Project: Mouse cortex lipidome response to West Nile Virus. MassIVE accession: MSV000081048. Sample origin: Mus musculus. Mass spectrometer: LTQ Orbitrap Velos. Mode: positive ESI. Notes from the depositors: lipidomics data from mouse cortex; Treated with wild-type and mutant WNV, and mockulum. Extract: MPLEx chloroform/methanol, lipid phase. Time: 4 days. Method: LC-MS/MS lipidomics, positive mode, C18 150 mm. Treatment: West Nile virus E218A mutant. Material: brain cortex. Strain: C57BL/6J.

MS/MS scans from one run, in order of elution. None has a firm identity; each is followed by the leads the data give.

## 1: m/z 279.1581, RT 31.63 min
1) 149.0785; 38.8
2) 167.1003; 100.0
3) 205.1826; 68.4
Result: Tentative composition C16H23O4+. Much of the strong signal is not assigned to this ion.

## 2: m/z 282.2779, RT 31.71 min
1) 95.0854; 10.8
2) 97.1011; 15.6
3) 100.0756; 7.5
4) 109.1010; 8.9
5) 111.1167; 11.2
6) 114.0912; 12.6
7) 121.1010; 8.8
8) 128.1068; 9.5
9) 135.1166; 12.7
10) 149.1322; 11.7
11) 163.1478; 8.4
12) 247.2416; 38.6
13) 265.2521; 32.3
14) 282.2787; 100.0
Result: Tentatively the lipid FA 18:1 amide (C18H35NO, [M+H]+).
Peak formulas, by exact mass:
282.2787 precursor
265.2521 C18H33O+
247.2416 C18H31+
149.1322 C11H17+
135.1166 C10H15+
128.1068 C7H14NO+
121.1010 C9H13+
114.0912 C6H12NO+
111.1167 C8H15+
109.1010 C8H13+
100.0756 C5H10NO+
97.1011 C7H13+
95.0854 C7H11+

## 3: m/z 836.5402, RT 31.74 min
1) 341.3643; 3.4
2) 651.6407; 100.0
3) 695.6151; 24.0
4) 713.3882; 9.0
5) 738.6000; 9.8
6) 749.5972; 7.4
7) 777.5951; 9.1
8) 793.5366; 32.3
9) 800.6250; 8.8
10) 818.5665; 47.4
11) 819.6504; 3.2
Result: Tentative composition C46H79NO10P+. Much of the strong signal is not assigned to this ion.

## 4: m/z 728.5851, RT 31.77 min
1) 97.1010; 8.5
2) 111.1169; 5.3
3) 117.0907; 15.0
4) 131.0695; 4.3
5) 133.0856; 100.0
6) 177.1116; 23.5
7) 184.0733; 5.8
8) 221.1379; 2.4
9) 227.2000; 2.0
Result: [M+NH4]+ of C38H78O11; a weak lead is CCCCCCCCCCCCCCCCCCOCCOCCOCCOCCOCCOCCOCCOCCOCCOCCO or something close to it. Likely class: Organooxygen compounds.
Structure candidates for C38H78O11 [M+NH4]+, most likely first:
0.63 CCCCCCCCCCCCCCCCCCOCCOCCOCCOCCOCCOCCOCCOCCOCCOCCO
0.37 other
Peak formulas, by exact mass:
131.0695 C6H11O3+
117.0907 C6H13O2+
111.1169 C8H15+
97.1010 C7H13+

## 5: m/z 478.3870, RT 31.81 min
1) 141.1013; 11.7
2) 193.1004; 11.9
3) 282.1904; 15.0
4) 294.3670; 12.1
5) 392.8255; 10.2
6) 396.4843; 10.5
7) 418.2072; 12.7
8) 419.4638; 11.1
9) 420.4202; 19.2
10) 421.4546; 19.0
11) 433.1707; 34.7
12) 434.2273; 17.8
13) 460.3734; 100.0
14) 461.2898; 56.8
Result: Tentative composition C29H52NO4+.

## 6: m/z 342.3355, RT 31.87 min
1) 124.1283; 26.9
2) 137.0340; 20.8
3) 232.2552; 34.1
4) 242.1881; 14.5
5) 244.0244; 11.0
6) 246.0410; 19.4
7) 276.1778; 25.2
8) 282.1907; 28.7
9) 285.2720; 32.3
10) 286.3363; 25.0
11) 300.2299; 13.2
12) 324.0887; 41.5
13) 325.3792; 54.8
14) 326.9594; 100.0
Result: Tentative composition C21H44NO2+. A better scan would help confirm this.

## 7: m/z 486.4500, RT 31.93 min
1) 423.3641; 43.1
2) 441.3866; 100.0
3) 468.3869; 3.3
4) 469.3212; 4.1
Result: Tentative composition C29H60NO4+. A better scan would help confirm this. Much of the strong signal is not assigned to this ion.

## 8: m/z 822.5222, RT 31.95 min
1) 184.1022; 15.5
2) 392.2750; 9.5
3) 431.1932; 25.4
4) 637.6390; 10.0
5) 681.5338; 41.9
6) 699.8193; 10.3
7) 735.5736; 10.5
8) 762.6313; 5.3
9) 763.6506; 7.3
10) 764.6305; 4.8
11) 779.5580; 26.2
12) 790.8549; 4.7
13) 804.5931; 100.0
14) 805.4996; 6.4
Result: Tentative composition C45H77NO10P+. A better scan would help confirm this.

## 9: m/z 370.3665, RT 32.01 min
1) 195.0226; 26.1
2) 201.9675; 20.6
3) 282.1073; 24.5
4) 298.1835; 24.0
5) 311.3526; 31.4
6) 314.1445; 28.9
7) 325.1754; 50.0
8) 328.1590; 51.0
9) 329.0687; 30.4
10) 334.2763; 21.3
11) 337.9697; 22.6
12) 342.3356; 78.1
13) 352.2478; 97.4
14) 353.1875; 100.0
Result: Tentative composition C23H48NO2+. Much of the strong signal is not assigned to this ion.

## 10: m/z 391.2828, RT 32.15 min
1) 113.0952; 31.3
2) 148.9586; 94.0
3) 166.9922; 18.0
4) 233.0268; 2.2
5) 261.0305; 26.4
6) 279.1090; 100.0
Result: Ion C24H39O4+, likely [M+H]+ of C24H38O4; structure open. Much of the strong signal is not assigned to this ion.

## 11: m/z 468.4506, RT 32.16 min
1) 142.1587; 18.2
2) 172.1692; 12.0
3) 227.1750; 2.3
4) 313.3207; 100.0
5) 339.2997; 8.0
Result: Tentative composition C28H58N3O2+. Likely class: Carboxylic acids and derivatives.
Peak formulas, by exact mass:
339.2997 C20H39N2O2+
313.3207 C19H41N2O+
172.1692 C10H22NO+
142.1587 C9H20N+

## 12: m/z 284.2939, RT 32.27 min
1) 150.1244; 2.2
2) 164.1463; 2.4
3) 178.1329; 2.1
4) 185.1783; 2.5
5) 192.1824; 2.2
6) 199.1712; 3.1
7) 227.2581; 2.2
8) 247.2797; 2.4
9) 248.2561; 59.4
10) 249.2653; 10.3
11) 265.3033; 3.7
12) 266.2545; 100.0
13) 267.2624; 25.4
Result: Tentative composition C18H38NO+. Much of the strong signal is not assigned to this ion.

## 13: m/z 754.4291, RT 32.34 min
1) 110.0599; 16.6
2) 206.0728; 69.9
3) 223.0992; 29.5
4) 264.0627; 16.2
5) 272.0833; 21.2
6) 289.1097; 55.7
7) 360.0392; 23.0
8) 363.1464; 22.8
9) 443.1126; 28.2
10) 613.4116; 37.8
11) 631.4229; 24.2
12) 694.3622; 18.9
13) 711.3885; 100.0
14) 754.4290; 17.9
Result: Losses from the precursor: C2H8NO4P to 613.4116. Fragments with one fitting formula: 110.0599 C6H8NO+. No confident formula. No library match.

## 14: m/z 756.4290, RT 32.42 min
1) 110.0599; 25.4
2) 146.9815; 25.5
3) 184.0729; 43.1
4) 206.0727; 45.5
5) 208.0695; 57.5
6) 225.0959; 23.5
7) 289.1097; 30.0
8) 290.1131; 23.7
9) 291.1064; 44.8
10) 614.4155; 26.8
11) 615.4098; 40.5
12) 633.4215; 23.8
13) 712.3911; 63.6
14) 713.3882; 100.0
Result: Losses from the precursor: C2H8NO4P to 615.4098. Fragments with one fitting formula: 110.0599 C6H8NO+. Ranked ion formulas (unconfirmed): C39H64N3NaO8P+ (96% of fragment height). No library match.

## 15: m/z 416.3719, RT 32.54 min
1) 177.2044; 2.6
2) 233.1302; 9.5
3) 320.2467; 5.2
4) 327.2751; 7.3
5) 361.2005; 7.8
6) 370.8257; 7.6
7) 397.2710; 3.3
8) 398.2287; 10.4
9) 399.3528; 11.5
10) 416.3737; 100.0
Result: Tentative composition C24H50NO4+.
